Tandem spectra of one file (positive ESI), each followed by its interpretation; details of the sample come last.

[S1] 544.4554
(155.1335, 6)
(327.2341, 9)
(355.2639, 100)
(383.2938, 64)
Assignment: Ion formula probably C31H62NO6+. A better scan would help confirm this. Much of the strong signal is not assigned to this ion. RT = 12 s

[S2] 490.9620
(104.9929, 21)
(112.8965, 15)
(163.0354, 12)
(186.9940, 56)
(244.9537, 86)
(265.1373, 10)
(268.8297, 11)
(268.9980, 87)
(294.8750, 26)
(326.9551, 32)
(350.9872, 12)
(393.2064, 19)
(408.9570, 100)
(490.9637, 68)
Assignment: Reads as salt cluster ion (C10H15O10ClNa7+). RT = 23 s

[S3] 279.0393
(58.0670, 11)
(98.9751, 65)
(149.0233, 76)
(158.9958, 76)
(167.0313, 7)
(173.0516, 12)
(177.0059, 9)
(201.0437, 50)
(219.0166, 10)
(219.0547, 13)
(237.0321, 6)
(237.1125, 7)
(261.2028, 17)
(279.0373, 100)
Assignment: Reads as calcium adduct ion (CaC8H15O8+). RT = 28 s

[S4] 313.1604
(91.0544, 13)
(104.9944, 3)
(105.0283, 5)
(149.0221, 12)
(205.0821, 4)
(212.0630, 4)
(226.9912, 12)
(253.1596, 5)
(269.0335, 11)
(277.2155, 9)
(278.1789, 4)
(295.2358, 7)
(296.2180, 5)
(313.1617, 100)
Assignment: Fragments with one fitting formula: 91.0544 C7H7+. Possible markers: 91.0544 (benzyl or tropylium). RT = 28 s

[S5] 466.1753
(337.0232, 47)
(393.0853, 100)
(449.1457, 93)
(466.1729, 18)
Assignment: Candidate ion formulas, none certain: C24H28F3NO3P+ (92% of fragment height). RT = 29 s

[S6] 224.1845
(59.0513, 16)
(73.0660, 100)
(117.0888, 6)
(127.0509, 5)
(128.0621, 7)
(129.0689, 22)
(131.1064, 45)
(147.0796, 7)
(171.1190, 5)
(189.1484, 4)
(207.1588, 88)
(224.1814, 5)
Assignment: Main product ions: 207.1588 C10H23O4+, 189.1484 C10H21O3+, 131.1064 C7H15O2+. Likely formula C10H22O4 ([M+NH4]+, ion C10H26NO4+). RT = 30 s

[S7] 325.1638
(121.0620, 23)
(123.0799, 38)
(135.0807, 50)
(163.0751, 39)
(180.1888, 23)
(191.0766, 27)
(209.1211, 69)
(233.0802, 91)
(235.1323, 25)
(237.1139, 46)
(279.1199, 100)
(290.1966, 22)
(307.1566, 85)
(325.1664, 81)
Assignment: No confident match or formula. RT = 30 s

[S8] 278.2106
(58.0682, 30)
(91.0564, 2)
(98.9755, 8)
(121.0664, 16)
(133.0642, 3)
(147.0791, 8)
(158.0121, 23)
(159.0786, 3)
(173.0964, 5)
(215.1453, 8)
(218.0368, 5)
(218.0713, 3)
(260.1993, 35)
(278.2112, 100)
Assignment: Precursor loses H2O to 260.1993. RT = 33 s

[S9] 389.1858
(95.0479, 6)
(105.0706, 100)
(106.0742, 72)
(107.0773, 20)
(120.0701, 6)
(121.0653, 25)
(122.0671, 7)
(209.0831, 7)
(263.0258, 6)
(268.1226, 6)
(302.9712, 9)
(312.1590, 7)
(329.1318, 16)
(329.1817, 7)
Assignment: Ion formula probably C22H27O6+. The selected precursor is its M+2 isotope peak. RT = 33 s

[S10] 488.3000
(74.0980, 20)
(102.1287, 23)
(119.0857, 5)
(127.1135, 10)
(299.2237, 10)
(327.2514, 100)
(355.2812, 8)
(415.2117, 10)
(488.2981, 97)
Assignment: Fragments with one fitting formula: 119.0857 C9H11+, 102.1287 C6H16N+. RT = 34 s

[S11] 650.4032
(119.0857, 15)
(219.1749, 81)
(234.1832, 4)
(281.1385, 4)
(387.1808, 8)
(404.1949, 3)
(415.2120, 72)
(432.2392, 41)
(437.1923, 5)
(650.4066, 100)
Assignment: Candidate ion formulas, none certain: C37H57NNaO7+ (92% of fragment height). Fragments with one fitting formula: 119.0857 C9H11+. RT = 36 s

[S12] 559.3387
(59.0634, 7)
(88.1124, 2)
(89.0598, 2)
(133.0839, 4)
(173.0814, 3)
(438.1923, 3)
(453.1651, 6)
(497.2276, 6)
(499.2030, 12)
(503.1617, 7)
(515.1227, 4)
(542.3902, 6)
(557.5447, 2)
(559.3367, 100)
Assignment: Fragments with one fitting formula: 89.0598 C4H9O2+, 88.1124 C5H14N+. RT = 49 s

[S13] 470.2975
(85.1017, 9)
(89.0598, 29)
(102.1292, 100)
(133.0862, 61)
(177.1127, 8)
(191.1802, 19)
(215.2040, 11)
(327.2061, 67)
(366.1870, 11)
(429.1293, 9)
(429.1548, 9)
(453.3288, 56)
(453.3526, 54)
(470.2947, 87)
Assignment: Fragments with one fitting formula: 89.0598 C4H9O2+, 85.1017 C6H13+. Possible markers: 89.0598 (polyethylene glycol unit). RT = 51 s

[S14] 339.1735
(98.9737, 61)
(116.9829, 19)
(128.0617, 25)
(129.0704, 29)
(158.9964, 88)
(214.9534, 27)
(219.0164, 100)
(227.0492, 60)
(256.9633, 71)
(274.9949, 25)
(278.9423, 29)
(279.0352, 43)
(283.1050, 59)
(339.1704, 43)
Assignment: Fragments with one fitting formula: 129.0704 C10H9+. RT = 66 s

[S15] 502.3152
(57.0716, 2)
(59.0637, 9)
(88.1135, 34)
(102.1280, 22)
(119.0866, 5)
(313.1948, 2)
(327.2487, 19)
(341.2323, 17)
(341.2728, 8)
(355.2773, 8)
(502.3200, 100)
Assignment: Fragments with one fitting formula: 119.0866 C9H11+, 102.1280 C6H16N+. RT = 67 s

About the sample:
Organism: Homo sapiens
Study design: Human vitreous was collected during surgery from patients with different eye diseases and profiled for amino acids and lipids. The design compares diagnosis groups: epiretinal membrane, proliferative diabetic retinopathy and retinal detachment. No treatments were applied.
Sample metadata: method: positive mode; material: vitreous body; clinical group: epiretinal membrane
Data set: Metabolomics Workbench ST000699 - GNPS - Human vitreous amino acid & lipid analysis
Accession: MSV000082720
